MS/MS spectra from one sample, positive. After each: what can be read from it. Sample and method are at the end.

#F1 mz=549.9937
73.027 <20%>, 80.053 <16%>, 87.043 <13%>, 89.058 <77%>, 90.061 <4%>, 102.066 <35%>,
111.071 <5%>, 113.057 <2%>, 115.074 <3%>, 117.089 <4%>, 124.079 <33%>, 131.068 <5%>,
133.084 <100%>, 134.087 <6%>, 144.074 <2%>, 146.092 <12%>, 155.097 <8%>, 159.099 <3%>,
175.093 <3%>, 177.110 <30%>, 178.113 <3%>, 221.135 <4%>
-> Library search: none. No formula scored well. Low-mass fragments fit 89.058 C4H9O2+, 87.043 C4H7O2+, 73.027 C3H5O2+. Elutes at 279 s.

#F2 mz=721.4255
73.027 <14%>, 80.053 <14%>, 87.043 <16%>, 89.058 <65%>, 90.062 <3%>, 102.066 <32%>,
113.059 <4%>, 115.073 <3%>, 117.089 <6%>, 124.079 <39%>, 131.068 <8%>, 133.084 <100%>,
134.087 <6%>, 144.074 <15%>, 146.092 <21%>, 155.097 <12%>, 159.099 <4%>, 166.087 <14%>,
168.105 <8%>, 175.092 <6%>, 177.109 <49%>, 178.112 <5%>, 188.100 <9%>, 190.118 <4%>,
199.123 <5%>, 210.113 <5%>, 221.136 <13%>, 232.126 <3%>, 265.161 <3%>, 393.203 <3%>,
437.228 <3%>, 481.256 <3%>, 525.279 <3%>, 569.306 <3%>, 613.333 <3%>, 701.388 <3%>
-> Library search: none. No formula scored well. Low-mass fragments fit 144.074 C5H10N3O2+, 89.058 C4H9O2+, 87.043 C4H7O2+, 73.027 C3H5O2+. Elutes at 311 s.

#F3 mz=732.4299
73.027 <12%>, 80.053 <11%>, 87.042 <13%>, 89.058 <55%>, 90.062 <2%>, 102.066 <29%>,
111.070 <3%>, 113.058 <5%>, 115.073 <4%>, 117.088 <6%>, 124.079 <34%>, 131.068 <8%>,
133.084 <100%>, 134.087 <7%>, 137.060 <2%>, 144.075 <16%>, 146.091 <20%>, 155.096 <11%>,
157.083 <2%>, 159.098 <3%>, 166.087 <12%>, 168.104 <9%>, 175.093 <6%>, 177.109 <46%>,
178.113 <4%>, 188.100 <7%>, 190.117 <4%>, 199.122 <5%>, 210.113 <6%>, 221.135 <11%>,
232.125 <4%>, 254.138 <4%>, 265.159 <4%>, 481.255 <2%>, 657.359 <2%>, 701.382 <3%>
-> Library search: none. No formula scored well. Low-mass fragments fit 89.058 C4H9O2+, 87.042 C4H7O2+, 73.027 C3H5O2+. Elutes at 312 s.

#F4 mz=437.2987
89.058 <7%>, 93.068 <12%> C7H9+, 95.085 <7%> C7H11+, 97.100 <8%> C7H13+, 107.085 <14%> C8H11+, 119.084 <7%> C9H11+,
121.100 <8%> C9H13+, 123.077 <9%>, 124.078 <8%>, 125.094 <13%> C8H13O+, 130.085 <8%> C6H12NO2+, 133.084 <9%>,
138.127 <7%> C9H16N+, 147.115 <8%> C11H15+, 149.097 <7%> C10H13O+, 161.131 <11%> C12H17+, 165.091 <8%> C10H13O2+, 185.127 <7%> C9H17N2O2+,
189.162 <9%> C14H21+, 193.080 <7%> C6H13N2O5+, 204.174 <100%> C14H22N+, 205.175 <11%>, 210.145 <8%>, 258.186 <14%> C17H24NO+,
267.207 <79%> C15H27N2O2+, 268.208 <11%>, 275.210 <12%> C17H27N2O+, 276.195 <87%> C17H26NO2+, 277.198 <20%>, 321.217 <16%>,
339.225 <47%> C18H31N2O4+ loss of C6H10O, 340.233 <12%>, 397.268 <19%> C21H37N2O5+ loss of C3H4, 401.280 <7%> C24H37N2O3+ loss of 2 H2O, 435.265 <8%>, 437.298 <22%> C24H41N2O5+ (precursor)
-> Ion formula probably C24H41N2O5+. Elutes at 320 s.

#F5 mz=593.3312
73.028 <8%> C3H5O2+, 80.054 <5%>, 87.043 <5%> C4H7O2+, 89.059 <16%>, 102.067 <11%> C3H8N3O+, 124.078 <13%>,
133.085 <21%>, 146.093 <4%>, 177.111 <8%>, 180.101 <100%> C10H14NO2+, 181.104 <11%>, 303.169 <47%> C17H23N2O3+,
304.172 <8%>, 343.164 <9%> C19H23N2O4+, 344.170 <7%>, 345.176 <2%>, 468.247 <6%>, 470.262 <4%>
-> Tentatively Urobilinogen, CCC1=C(C)C(Cc2[nH]c(Cc3[nH]c(CC4NC(=O)C(C)=C4CC)c(C)c3CCC(=O)O)c(CCC(=O)O)c2C)NC1=O (C33H44N4O6, [M+H]+). Likely class: Tetrapyrroles and derivatives. Elutes at 324 s.
Possible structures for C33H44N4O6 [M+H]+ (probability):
  Urobilinogen, CCC1=C(C)C(Cc2[nH]c(Cc3[nH]c(CC4NC(=O)C(C)=C4CC)c(C)c3CCC(=O)O)c(CCC(=O)O)c2C)NC1=O, p=0.59
  CCC1=C(C)C(Cc2[nH]c(Cc3[nH]c(CC4NC(=O)C(CC)=C4C)c(C)c3CCC(=O)O)c(CCC(=O)O)c2C)NC1=O, p=0.08
  something else, p=0.33

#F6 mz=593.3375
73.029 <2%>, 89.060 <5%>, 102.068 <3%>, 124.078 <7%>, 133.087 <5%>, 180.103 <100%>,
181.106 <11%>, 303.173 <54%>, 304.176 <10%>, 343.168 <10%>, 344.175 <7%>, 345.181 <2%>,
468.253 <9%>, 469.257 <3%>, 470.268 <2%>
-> The ion is C33H45N4O6+. Elutes at 326 s.

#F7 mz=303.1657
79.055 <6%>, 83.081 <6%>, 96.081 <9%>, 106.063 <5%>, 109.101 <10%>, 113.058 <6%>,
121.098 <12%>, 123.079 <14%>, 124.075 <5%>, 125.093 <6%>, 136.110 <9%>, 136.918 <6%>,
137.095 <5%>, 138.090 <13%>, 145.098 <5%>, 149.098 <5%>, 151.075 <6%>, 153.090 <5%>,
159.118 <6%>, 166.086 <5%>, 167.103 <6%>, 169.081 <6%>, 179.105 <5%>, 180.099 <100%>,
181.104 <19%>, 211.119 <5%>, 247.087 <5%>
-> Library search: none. Candidate ion formulas, none certain: C12H23N4O5+ (79% of fragment height). Low-mass fragments fit 109.101 C8H13+, 96.081 C6H10N+, 79.055 C6H7+. Elutes at 328 s.

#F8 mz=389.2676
107.085 <8%> C8H11+, 109.100 <7%> C8H13+, 119.084 <13%> C9H11+, 121.100 <10%> C9H13+, 131.084 <11%> C10H11+, 133.100 <17%> C10H13+,
143.083 <7%>, 145.100 <41%> C11H13+, 147.116 <86%> C11H15+, 148.119 <11%>, 157.101 <13%> C12H13+, 159.115 <18%> C12H15+,
161.131 <18%> C12H17+, 165.126 <9%> C11H17O+, 171.116 <11%> C13H15+, 173.131 <8%> C13H17+, 185.132 <15%> C14H17+, 197.131 <18%> C15H17+,
199.148 <27%> C15H19+, 201.162 <8%> C15H21+, 209.133 <8%> C16H17+, 211.147 <19%> C16H19+, 213.163 <30%> C16H21+, 215.176 <9%>,
229.159 <9%> C16H21O+, 231.173 <7%> C16H23O+, 243.135 <12%> C16H19O2+, 307.242 <28%> C23H31+ loss of CH6O4, 309.256 <13%> C23H33+ loss of CH4O4, 325.251 <100%> C23H33O+ loss of CH2O2 + H2O,
326.256 <23%>, 335.235 <19%> C24H31O+ loss of 3 H2O, 353.246 <28%> C24H33O2+ loss of 2 H2O, 354.249 <8%>, 355.261 <8%>, 371.255 <20%> C24H35O3+ loss of H2O
-> The ion is C24H37O4+. Likely class: Steroids and steroid derivatives. This scan alone may not settle the call. Elutes at 346 s.

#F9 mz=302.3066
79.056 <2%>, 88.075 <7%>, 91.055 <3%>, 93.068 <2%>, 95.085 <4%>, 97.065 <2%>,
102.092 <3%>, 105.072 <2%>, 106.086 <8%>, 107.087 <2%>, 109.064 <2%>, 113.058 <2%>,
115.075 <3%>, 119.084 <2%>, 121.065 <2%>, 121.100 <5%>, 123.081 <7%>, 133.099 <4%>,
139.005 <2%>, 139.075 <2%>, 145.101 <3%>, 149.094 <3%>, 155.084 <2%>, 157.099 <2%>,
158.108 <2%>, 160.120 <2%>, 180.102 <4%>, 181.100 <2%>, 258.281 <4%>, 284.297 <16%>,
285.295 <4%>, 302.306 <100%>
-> Ion formula probably C18H40NO2+. Elutes at 357 s.

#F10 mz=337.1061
77.038 <2%> C6H5+ phenyl, 91.056 <1%>, 105.034 <17%> C7H5O+ benzoyl, 106.038 <4%>, 121.101 <1%>, 133.104 <1%>,
149.061 <12%> C9H9O2+ (piece *CCOC(=O)c1ccccc1), 150.062 <3%>, 160.991 <5%>, 161.996 <2%>, 164.983 <1%>, 165.051 <1%>,
175.111 <1%>, 179.004 <5%>, 184.003 <1%>, 197.011 <6%>, 198.015 <1%>, 201.010 <1%>,
215.023 <4%>, 216.030 <1%>, 217.037 <1%>, 229.043 <1%>, 249.043 <1%>, 279.158 <1%>,
285.063 <1%>, 337.106 <100%> C18H18NaO5+ (precursor)
-> Likely Diethylene glycol dibenzoate, O=C(OCCOCCOC(=O)c1ccccc1)c1ccccc1 (C18H18O5, [M+Na]+). Likely class: Benzene and substituted derivatives. Elutes at 360 s.
Possible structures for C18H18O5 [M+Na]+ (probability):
  Diethylene glycol dibenzoate, O=C(OCCOCCOC(=O)c1ccccc1)c1ccccc1, p=0.86
  something else, p=0.14

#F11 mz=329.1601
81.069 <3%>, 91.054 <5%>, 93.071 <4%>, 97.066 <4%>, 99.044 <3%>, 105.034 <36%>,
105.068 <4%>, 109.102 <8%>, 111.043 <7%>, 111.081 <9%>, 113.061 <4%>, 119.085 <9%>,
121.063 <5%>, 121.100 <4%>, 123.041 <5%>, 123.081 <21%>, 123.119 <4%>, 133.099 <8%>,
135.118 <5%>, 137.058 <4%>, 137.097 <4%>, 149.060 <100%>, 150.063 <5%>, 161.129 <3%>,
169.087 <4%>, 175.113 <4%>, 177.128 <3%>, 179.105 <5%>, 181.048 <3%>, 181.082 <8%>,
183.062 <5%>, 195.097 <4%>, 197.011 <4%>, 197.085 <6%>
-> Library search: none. No formula scored well. Low-mass fragments fit 111.081 C7H11O+, 109.102 C8H13+. Elutes at 365 s.

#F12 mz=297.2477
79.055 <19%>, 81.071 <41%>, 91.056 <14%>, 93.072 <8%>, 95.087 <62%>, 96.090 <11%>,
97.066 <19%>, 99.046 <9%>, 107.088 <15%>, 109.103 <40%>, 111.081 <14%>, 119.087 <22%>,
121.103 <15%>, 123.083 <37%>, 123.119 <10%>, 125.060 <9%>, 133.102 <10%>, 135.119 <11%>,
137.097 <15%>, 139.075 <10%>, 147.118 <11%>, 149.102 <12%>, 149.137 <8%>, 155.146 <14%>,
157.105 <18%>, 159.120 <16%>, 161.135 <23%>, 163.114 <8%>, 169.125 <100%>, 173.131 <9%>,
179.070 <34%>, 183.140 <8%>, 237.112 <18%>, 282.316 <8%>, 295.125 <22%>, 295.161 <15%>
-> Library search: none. No formula scored well. Low-mass fragments fit 79.055 C6H7+. Elutes at 411 s.

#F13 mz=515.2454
97.064 <32%> C6H9O+, 99.042 <15%>, 119.086 <14%> C9H11+, 121.062 <18%>, 123.041 <100%>, 123.080 <37%>,
135.115 <14%> C10H15+, 137.056 <29%>, 139.072 <17%>, 149.129 <14%> C6H17N2O2+, 163.109 <23%>, 177.088 <14%>,
179.067 <26%> C6H7N6O+, 179.104 <29%>, 181.083 <80%>, 183.062 <14%>, 193.084 <33%>, 195.098 <25%>,
197.079 <55%>, 209.078 <40%>, 211.092 <22%>, 223.095 <19%>, 237.110 <43%>, 251.125 <25%>,
253.104 <20%>, 253.143 <19%>, 255.119 <33%>, 256.264 <29%>, 265.109 <13%>, 267.121 <35%>,
269.134 <25%>, 283.261 <34%>, 295.154 <22%> C16H23O5+, 311.149 <18%> C16H23O6+, 325.160 <15%>, 513.266 <30%>
-> Ion formula probably C21H35N6O9+. This spectrum alone may not be enough to confirm it. Elutes at 518 s.

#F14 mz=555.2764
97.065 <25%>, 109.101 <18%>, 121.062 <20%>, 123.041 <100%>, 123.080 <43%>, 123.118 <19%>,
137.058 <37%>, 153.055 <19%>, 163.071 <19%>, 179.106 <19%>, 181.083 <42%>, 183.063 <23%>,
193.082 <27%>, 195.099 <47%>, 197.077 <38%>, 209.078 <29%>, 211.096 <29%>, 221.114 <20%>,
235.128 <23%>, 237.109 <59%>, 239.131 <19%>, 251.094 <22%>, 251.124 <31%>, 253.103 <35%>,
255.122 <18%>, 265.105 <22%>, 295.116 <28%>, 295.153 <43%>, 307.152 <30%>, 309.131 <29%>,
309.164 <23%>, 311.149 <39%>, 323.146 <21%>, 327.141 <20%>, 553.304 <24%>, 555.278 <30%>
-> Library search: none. Candidate ion formulas, none certain: C26H44NaO11+ (96% of fragment height). Elutes at 537 s.

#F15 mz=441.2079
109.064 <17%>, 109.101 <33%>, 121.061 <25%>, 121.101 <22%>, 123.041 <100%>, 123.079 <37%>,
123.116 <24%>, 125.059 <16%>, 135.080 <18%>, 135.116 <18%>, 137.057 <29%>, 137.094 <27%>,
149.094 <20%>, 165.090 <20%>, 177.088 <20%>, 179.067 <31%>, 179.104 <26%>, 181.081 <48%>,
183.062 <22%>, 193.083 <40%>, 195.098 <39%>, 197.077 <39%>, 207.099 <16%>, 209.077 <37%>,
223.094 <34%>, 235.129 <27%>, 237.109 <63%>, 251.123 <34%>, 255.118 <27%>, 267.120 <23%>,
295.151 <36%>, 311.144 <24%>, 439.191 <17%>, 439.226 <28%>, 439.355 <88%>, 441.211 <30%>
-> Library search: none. No formula scored well. Mass differences fit C6H10O4 to 295.151. Low-mass fragments fit 121.101 C9H13+. Elutes at 541 s.

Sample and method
Organism: Homo sapiens
Instrument: maXis
Sample: material: feces (swab extract); extract: 90% ethanol, resuspended in 50% methanol; method: C18 RP-UHPLC, positive ESI, Bruker maXis Impact HD
Title: feeding study
